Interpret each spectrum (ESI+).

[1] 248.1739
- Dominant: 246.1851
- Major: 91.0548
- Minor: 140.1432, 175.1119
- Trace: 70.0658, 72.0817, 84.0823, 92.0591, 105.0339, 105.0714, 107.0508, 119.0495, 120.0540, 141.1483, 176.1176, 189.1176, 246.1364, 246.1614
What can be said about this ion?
Fragments with one fitting formula: 140.1432 C9H18N+, 70.0658 C4H8N+. Observed at 5.7 min.

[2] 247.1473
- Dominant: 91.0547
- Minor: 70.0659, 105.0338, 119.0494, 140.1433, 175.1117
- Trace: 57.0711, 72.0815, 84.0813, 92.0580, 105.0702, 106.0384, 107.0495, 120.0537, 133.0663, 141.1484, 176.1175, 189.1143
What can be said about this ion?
Tentative formulas, best first: C11H23N2O2S+ 0.26. Fragments with one fitting formula: 140.1433 C9H18N+, 105.0702 C8H9+, 91.0547 C7H7+, 84.0813 C5H10N+, 72.0815 C4H10N+, 70.0659 C4H8N+. Possible markers: 91.0547 (benzyl or tropylium), 70.0659 (proline immonium). Observed at 5.7 min.

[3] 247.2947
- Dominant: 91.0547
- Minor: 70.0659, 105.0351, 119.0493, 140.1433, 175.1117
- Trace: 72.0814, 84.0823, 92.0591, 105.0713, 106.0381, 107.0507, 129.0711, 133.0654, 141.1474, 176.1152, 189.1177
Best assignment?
No confident match or formula. Observed at 5.7 min.

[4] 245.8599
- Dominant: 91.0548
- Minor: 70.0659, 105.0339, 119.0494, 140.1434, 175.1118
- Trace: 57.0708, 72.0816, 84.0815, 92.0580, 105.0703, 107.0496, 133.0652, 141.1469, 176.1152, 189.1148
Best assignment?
Unknown. Observed at 5.7 min.

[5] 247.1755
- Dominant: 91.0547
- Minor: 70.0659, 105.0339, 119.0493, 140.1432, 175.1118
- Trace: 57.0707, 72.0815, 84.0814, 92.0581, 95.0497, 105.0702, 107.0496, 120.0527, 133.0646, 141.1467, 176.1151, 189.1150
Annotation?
Tentative formulas, best first: C10H23N4O3+ 0.35. Fragments with one fitting formula: 84.0814 C5H10N+, 72.0815 C4H10N+, 70.0659 C4H8N+. Possible markers: 70.0659 (proline immonium). Observed at 5.7 min.

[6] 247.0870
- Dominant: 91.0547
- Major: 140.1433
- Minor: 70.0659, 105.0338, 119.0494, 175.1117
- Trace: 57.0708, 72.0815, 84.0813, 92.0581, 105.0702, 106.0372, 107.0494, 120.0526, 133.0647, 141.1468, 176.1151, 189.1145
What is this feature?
Fragments with one fitting formula: 91.0547 C7H7+, 72.0815 C4H10N+, 70.0659 C4H8N+. Possible markers: 91.0547 (benzyl or tropylium), 70.0659 (proline immonium). Observed at 5.7 min.

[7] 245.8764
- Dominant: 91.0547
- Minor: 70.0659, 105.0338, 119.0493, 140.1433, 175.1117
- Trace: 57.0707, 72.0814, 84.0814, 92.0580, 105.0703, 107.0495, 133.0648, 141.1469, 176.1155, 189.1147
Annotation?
No confident match or formula. Observed at 5.7 min.

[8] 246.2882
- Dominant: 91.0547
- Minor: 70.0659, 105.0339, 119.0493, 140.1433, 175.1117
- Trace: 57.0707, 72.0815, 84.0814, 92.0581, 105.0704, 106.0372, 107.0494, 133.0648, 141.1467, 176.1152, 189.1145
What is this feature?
Unknown. Observed at 5.7 min.

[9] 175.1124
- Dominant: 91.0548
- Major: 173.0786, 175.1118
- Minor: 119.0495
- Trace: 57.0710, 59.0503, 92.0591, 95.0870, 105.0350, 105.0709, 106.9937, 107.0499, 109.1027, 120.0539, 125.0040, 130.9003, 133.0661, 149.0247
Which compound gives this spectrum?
Ion formula probably C12H15O+. Confidence 0.69. Observed at 5.7 min.
Peak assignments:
  m/z 91.0548 C7H7+
  m/z 105.0350 C7H5O+
  m/z 107.0499 C7H7O+
  m/z 119.0495 C8H7O+
  m/z 133.0661 C9H9O+
  m/z 175.1118 C12H15O+ precursor

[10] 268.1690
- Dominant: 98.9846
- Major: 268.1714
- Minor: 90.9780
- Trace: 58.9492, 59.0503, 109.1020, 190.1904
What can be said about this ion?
Ion formula probably C16H23NNaO+. Another ion of the same compound would help confirm this. Confidence 0.72. Observed at 5.7 min.
Peak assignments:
  m/z 59.0503 C3H7O+
  m/z 109.1020 C8H13+
  m/z 268.1714 C16H23NNaO+ precursor

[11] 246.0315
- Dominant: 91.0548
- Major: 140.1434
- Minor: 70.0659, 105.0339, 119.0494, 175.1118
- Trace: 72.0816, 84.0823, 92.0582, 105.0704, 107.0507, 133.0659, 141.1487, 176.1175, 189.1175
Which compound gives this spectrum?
Fragments with one fitting formula: 107.0507 C7H7O+, 91.0548 C7H7+. Possible markers: 91.0548 (benzyl or tropylium). Observed at 5.7 min.

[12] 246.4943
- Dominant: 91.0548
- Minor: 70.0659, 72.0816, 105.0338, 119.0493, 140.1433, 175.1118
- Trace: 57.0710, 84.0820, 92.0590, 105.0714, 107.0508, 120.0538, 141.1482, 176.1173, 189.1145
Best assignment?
No annotation. Observed at 5.7 min.

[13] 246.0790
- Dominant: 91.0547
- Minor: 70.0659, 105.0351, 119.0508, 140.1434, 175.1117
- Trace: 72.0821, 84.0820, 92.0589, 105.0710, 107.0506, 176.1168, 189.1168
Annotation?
Tentative formulas, best first: C13H13ClN3+ 0.76. Top candidate: [M+H]+ of C13H12ClN3. Under C13H13ClN3+: fragment formulas: 91.0547 C7H7+, 84.0820 C5H10N+, 70.0659 C4H8N+. Observed at 5.7 min.

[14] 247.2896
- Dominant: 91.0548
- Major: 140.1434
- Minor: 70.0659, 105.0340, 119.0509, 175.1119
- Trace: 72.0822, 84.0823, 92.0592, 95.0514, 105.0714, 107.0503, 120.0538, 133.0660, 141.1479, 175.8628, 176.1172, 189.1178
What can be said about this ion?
No annotation. Observed at 5.7 min.

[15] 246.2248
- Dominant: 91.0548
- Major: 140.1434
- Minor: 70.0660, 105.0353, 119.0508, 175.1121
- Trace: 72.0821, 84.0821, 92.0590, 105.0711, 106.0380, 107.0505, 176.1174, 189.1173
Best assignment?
Tentative formulas, best first: C14H32NS+ 0.11. Fragments with one fitting formula: 72.0821 C4H10N+. Observed at 5.8 min.

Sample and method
Study organism: Law enforcement seizures, Powder
Sample: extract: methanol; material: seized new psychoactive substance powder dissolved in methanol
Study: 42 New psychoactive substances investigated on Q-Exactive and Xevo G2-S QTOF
